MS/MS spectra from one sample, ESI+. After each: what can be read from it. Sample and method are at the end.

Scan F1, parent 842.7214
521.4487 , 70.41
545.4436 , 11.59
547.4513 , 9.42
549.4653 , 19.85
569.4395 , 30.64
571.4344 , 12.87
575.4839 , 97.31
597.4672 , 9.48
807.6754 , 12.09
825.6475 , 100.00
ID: Best ion formula, uncertain: C53H96NO6+. Some main peaks are unassigned, so the spectrum may be mixed. It comes off at 1590 s.

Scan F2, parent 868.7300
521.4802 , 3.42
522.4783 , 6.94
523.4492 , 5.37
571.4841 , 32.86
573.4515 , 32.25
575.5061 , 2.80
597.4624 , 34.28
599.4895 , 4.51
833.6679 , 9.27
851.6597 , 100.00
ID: Best ion formula, uncertain: C55H96NO6+. The selected precursor is its M+2 isotope peak. It comes off at 1573 s.

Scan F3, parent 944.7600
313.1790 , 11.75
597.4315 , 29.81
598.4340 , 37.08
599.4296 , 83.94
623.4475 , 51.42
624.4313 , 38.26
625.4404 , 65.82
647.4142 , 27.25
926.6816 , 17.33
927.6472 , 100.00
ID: Best ion formula, uncertain: C61H100NO6+. The selected precursor is its M+2 isotope peak. It comes off at 1578 s.

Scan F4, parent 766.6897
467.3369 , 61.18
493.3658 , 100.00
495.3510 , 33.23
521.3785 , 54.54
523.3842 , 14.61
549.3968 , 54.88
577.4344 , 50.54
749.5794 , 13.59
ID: Composition C47H92NO6+; not identified further. A better scan would help confirm this. Some main peaks are unassigned, so the spectrum may be mixed. It comes off at 1590 s.

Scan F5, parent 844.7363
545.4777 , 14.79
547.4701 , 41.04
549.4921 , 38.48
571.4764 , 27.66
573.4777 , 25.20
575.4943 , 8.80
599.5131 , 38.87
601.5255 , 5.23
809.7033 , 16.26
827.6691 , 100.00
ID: Composition C53H98NO6+; not identified further. It comes off at 1605 s.

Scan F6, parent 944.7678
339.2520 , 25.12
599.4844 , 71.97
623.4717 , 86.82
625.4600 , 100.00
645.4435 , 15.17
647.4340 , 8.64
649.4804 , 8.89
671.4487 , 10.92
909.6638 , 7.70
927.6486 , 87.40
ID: Best ion formula, uncertain: C61H102NO6+. It comes off at 1596 s.

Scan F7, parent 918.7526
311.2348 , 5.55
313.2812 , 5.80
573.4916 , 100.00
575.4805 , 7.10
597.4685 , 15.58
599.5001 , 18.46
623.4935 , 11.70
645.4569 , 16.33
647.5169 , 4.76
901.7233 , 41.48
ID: Best ion formula, uncertain: C59H100NO6+. A better scan would help confirm this. It comes off at 1588 s.
Annotated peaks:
- 573.4916 C40H63NO+•
- 575.4805 C40H63O2+
- 901.7233 C59H97O6+ loss of NH3

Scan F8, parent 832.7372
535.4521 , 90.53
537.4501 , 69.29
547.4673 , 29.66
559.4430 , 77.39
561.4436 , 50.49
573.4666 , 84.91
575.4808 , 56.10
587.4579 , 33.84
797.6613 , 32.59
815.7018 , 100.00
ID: Best ion formula, uncertain: C52H98NO6+. Some main peaks are unassigned, so the spectrum may be mixed. It comes off at 1618 s.

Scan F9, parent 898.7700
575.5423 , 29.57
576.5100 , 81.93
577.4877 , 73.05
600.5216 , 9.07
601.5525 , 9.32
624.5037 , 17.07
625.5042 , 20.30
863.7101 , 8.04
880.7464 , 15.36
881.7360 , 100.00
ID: Best ion formula, uncertain: C57H102NO6+. The selected precursor is its M+2 isotope peak. It comes off at 1623 s.

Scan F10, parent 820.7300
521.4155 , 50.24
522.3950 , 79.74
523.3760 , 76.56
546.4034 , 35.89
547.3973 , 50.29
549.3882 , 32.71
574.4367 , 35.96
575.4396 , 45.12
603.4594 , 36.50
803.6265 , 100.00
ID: Best ion formula, uncertain: C51H96NO6+. The selected precursor is its M+2 isotope peak. It comes off at 1597 s.

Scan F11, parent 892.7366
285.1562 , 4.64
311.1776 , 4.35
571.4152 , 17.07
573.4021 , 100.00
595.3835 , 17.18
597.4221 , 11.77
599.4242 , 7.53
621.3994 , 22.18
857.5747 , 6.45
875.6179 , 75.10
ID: Best ion formula, uncertain: C57H98NO6+. A better scan would help confirm this. Some main peaks are unassigned, so the spectrum may be mixed. It comes off at 1566 s.

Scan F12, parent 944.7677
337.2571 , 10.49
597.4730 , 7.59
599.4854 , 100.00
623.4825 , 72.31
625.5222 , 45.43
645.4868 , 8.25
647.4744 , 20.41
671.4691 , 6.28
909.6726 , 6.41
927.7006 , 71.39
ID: Best ion formula, uncertain: C61H102NO6+. A better scan would help confirm this. Some main peaks are unassigned, so the spectrum may be mixed. It comes off at 1587 s.

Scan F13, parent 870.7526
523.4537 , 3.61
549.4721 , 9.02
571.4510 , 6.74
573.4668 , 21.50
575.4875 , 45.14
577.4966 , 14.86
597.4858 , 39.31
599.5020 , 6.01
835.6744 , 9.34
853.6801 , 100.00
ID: Best ion formula, uncertain: C55H100NO6+. Some main peaks are unassigned, so the spectrum may be mixed. It comes off at 1616 s.

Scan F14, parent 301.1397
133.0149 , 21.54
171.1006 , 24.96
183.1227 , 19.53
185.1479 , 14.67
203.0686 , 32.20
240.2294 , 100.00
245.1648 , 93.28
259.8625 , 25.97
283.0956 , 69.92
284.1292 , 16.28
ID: Best ion formula, uncertain: C16H22NaO4+. A better scan would help confirm this. It comes off at 1567 s.

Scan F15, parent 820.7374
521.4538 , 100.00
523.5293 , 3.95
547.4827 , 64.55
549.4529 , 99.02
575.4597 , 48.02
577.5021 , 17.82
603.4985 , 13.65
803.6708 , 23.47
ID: Best ion formula, uncertain: C51H98NO6+. It comes off at 1623 s.
Annotated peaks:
- 521.4538 C33H61O4+
- 549.4529 C34H61O5+

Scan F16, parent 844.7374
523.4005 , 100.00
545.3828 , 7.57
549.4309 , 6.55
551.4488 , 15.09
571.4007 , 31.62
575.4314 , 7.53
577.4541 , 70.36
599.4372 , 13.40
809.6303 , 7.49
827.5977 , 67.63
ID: Best ion formula, uncertain: C53H98NO6+. A better scan would help confirm this. Some main peaks are unassigned, so the spectrum may be mixed. It comes off at 1623 s.

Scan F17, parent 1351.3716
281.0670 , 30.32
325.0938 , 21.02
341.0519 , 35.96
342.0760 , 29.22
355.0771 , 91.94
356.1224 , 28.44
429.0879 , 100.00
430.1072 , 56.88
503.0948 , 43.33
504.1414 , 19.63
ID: Likely siloxane background ion. A better scan would help confirm this. It comes off at 1581 s.

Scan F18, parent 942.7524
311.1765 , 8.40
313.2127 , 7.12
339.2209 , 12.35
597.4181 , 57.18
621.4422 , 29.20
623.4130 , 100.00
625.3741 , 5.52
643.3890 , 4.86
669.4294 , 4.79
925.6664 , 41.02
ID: Best ion formula, uncertain: C61H100NO6+. It comes off at 1573 s.

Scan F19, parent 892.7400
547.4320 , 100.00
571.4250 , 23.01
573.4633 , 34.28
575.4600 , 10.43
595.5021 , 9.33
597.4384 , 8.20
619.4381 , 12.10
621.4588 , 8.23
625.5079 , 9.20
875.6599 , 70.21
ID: Composition C57H98NO6+; not identified further. A better scan would help confirm this. It comes off at 1585 s.

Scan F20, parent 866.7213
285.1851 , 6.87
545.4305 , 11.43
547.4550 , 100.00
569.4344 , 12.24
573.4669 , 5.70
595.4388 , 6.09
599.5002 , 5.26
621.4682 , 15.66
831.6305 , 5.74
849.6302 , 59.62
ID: Best ion formula, uncertain: C55H96NO6+. It comes off at 1565 s.

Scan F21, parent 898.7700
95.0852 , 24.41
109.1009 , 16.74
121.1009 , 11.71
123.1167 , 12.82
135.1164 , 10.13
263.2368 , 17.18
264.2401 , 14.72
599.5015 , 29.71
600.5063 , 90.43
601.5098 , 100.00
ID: Best ion formula, uncertain: C57H102NO6+. The selected precursor is its M+2 isotope peak. It comes off at 1605 s.

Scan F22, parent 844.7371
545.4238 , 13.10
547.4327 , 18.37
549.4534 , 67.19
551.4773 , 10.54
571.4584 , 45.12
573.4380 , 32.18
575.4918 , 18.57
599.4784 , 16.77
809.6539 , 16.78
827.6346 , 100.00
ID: Best ion formula, uncertain: C53H98NO6+. It comes off at 1614 s.

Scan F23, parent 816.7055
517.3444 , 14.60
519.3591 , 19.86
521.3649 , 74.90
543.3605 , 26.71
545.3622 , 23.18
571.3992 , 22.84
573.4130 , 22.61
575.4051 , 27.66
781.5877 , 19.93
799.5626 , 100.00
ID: Best ion formula, uncertain: C51H94NO6+. Some main peaks are unassigned, so the spectrum may be mixed. It comes off at 1575 s.

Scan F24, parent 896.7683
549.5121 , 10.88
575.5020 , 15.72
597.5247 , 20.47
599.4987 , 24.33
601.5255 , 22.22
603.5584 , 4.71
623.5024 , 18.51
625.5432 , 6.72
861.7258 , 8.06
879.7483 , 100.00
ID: Composition C57H102NO6+; not identified further. It comes off at 1616 s.

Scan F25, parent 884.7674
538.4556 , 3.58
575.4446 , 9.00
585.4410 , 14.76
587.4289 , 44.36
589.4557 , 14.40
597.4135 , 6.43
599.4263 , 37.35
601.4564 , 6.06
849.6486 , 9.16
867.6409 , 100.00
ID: Best ion formula, uncertain: C56H102NO6+. Some main peaks are unassigned, so the spectrum may be mixed. It comes off at 1619 s.

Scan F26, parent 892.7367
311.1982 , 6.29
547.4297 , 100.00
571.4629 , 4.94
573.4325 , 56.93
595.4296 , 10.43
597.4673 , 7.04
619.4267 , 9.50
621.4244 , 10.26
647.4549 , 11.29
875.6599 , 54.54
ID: Composition C57H98NO6+; not identified further. A better scan would help confirm this. Some main peaks are unassigned, so the spectrum may be mixed. It comes off at 1575 s.

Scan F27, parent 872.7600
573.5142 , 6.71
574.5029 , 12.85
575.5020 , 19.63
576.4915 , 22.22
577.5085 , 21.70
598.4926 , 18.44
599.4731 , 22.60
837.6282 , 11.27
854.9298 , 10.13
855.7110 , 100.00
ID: Composition C55H100NO6+; not identified further. The selected precursor is its M+2 isotope peak. It comes off at 1612 s.

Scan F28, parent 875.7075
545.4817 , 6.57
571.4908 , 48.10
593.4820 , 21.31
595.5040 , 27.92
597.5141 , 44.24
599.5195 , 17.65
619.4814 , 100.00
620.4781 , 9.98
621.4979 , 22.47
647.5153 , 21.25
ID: Best ion formula, uncertain: C55H96NaO6+. A better scan would help confirm this. It comes off at 1618 s.

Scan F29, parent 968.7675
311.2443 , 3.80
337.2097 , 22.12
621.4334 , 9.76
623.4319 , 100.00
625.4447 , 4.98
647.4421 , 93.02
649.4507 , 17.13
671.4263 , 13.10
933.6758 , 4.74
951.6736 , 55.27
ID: Best ion formula, uncertain: C63H102NO6+. A better scan would help confirm this. Some main peaks are unassigned, so the spectrum may be mixed. It comes off at 1572 s.

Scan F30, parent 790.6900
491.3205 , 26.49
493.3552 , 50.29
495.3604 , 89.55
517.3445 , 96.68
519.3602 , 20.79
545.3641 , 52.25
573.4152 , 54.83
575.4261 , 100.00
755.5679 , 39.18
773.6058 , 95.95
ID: Best ion formula, uncertain: C49H92NO6+. Some main peaks are unassigned, so the spectrum may be mixed. It comes off at 1570 s.

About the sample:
Sample origin: Homo sapiens
Acquired on: LTQ Velos ETD
Run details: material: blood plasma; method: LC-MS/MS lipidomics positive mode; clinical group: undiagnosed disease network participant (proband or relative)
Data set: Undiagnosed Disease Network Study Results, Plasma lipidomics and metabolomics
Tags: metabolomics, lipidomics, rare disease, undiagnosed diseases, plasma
